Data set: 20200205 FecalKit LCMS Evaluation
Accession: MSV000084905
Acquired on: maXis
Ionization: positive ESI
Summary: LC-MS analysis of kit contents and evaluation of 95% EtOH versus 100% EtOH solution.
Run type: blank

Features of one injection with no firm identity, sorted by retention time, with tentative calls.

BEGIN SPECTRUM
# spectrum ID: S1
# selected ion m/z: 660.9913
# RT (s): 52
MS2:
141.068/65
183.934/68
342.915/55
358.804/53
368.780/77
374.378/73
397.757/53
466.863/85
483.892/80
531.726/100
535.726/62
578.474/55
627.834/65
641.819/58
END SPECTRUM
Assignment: Reads as inorganic or metal-containing ion. Estimated probability 0.65.

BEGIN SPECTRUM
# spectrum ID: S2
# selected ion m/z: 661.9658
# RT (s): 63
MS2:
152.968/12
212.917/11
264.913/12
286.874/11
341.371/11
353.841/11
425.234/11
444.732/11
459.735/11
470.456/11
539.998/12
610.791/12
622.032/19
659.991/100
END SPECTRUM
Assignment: Reads as inorganic or metal-containing ion. Estimated probability 0.65.

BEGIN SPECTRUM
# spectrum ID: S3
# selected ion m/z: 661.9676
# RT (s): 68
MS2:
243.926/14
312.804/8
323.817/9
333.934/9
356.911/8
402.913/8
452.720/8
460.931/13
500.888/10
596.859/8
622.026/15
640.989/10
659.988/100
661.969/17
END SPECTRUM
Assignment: Reads as inorganic or metal-containing ion. Estimated probability 0.65.

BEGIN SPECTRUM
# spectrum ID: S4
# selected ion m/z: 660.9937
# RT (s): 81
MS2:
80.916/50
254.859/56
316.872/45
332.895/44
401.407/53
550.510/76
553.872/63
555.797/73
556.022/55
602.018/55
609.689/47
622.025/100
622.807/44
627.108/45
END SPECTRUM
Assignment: Reads as inorganic or metal-containing ion. Estimated probability 0.65.

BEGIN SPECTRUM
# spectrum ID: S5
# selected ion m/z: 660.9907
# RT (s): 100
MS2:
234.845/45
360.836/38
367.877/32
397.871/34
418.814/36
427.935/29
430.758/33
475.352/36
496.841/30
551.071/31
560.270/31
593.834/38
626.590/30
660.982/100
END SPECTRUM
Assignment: Reads as inorganic or metal-containing ion. Estimated probability 0.65.

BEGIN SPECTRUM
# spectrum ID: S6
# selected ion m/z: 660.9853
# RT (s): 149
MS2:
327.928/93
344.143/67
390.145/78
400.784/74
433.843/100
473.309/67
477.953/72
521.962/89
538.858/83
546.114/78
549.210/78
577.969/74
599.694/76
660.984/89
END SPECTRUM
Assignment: Reads as inorganic or metal-containing ion. Estimated probability 0.65.

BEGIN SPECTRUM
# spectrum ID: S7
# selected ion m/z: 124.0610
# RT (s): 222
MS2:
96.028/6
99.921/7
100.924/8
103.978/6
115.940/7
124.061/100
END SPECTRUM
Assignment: Ion formula probably C3H10NO4+.

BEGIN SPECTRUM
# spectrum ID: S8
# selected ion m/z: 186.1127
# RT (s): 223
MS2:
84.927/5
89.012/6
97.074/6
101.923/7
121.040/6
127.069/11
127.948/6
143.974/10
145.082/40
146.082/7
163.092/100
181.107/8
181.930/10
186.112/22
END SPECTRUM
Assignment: Ion formula probably C9H16NO3+. This scan alone may not settle the call. Much of the strong signal is not assigned to this ion.

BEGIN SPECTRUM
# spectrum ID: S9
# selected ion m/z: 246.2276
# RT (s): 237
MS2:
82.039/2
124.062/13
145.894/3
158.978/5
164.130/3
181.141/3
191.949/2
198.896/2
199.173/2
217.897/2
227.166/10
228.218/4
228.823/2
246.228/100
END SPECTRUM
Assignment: No formula scored well. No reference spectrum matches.

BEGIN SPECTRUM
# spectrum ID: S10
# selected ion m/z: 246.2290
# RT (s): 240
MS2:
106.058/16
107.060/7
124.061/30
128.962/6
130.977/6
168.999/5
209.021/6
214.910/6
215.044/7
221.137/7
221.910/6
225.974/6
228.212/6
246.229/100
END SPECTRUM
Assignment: No formula scored well. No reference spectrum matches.

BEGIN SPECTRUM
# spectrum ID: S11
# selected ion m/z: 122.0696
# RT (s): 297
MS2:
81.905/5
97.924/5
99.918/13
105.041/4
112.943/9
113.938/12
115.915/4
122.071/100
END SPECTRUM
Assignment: Reads as inorganic or metal-containing ion. This scan alone may not settle the call. Estimated probability 0.78.

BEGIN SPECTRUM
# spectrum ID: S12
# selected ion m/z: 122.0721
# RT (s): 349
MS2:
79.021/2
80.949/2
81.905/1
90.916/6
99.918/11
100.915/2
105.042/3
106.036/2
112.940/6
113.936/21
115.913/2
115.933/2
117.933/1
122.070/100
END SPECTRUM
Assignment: Reads as inorganic or metal-containing ion. Estimated probability 0.80.

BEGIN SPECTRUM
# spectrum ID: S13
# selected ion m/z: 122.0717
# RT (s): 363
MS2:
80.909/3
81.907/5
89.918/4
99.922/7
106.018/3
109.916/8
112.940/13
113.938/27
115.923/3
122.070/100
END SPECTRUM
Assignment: Reads as inorganic or metal-containing ion. Estimated probability 0.80.

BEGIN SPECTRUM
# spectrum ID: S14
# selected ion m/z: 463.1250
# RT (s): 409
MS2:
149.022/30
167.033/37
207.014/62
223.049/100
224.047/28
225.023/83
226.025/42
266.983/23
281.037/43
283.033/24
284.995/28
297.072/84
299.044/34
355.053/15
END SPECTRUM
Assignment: Ion formula probably C22H23O11+. Another ion of the same compound would help confirm this. Much of the strong signal is not assigned to this ion.

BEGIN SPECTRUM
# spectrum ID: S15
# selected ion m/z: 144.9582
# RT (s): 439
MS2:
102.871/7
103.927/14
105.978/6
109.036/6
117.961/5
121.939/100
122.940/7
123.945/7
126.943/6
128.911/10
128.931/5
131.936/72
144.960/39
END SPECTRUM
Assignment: Reads as inorganic or metal-containing ion. Estimated probability 0.80.

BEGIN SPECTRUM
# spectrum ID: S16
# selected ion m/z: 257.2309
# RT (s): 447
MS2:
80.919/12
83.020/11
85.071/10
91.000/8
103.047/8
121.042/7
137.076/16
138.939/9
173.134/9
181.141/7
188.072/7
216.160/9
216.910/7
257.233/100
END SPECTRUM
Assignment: No formula scored well. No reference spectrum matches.

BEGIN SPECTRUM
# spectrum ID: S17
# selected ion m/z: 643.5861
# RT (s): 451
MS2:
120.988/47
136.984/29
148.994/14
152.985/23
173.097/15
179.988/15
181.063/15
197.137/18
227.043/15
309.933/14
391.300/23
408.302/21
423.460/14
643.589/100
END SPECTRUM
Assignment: No formula scored well. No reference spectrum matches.

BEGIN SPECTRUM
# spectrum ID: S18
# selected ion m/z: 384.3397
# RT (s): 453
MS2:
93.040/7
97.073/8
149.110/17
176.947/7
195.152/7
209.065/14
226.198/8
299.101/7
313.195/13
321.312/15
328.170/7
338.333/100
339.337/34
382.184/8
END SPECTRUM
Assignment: Precursor loses CH2O2 to 338.333. No formula scored well. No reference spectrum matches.

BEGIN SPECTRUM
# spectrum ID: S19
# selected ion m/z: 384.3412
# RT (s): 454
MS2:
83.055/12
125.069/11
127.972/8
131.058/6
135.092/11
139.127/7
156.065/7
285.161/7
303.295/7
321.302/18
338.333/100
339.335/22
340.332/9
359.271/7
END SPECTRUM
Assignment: Precursor loses CH2O2 to 338.333. No formula scored well. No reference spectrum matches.

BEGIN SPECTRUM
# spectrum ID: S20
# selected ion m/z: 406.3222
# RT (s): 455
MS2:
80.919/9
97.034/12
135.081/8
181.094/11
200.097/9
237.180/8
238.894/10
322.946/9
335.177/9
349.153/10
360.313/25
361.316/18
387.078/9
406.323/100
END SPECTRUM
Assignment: Precursor loses CH2O2 to 360.313. No formula scored well. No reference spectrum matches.

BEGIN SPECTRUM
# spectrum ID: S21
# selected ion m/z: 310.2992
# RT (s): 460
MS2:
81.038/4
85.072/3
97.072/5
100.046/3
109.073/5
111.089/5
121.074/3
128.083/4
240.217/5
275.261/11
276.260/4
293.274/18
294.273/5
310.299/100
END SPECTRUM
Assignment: Precursor loses H2O + NH3 to 275.261. No formula scored well. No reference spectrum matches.

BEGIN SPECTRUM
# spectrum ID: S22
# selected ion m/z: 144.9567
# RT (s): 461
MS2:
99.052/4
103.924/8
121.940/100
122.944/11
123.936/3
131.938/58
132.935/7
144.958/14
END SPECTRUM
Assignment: Reads as inorganic or metal-containing ion. Estimated probability 0.80.

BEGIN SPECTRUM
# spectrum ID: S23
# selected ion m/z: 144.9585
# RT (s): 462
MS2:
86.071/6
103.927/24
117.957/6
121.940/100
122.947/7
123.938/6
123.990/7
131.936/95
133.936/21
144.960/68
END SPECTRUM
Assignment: Reads as inorganic or metal-containing ion. Estimated probability 0.80.

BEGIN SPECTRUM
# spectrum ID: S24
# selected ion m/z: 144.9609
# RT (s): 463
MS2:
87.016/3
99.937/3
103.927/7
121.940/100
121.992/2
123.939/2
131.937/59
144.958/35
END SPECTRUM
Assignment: Reads as inorganic or metal-containing ion. Estimated probability 0.80.

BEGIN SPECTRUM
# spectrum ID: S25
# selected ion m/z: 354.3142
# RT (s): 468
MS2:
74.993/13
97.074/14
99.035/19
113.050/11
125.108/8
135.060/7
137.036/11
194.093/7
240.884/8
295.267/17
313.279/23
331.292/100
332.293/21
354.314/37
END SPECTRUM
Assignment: No formula scored well. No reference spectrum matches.

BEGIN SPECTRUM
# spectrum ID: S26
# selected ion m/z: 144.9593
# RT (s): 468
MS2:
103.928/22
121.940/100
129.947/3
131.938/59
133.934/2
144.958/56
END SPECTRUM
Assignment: Reads as inorganic or metal-containing ion. Estimated probability 0.80.

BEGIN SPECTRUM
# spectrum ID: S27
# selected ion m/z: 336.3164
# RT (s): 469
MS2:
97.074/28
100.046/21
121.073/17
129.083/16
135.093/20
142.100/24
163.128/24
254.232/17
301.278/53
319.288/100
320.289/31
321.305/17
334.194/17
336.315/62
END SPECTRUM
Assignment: Precursor loses NH3 to 319.288, H2O + NH3 to 301.278. No formula scored well. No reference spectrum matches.

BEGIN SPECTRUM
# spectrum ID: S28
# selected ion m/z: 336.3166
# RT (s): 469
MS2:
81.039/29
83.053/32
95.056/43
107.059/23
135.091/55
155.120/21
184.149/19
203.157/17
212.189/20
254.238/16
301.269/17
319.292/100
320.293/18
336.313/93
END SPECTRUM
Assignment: No formula scored well. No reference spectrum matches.

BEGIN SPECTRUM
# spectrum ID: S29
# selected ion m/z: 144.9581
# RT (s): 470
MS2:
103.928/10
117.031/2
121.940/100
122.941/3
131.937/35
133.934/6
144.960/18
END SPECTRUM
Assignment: Reads as inorganic or metal-containing ion. Estimated probability 0.80.
